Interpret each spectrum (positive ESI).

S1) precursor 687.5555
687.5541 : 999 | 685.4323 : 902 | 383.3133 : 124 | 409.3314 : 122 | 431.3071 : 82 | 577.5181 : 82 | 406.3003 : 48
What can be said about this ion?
The ion is C41H76NaO6+. tR 12.5 min.

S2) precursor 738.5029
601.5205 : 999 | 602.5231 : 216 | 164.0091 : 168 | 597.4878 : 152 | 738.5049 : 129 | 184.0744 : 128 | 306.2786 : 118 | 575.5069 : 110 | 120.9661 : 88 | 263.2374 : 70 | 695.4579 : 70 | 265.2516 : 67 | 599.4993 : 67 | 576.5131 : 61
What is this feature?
Best ion formula, uncertain: C39H74NNaO8P+. Class: Glycerophospholipids. tR 9.7 min.
Annotated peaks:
- m/z 738.5049 precursor
- m/z 695.4579 C37H69NaO8P+
- m/z 599.4993 C37H68NaO4+
- m/z 575.5069 C37H67O4+
- m/z 263.2374 C18H31O+
- m/z 164.0091 C2H8NNaO4P+

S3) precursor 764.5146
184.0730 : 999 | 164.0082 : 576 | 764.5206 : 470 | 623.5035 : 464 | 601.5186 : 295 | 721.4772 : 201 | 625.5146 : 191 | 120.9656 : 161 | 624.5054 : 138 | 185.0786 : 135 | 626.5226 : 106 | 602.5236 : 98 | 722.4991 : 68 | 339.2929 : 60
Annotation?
Best ion formula, uncertain: C41H76NNaO8P+. Class: Glycerophospholipids. tR 9.8 min.
Annotated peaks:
- m/z 764.5206 precursor
- m/z 721.4772 C39H71NaO8P+
- m/z 164.0082 C2H8NNaO4P+

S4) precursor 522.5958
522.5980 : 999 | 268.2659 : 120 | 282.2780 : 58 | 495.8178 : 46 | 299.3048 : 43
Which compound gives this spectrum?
Best ion formula, uncertain: C36H76N+. tR 11.5 min.

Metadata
Instrument: maXis
Run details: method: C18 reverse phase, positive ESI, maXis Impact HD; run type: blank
Dataset: GFOP - Food - Italy - Italy plate2
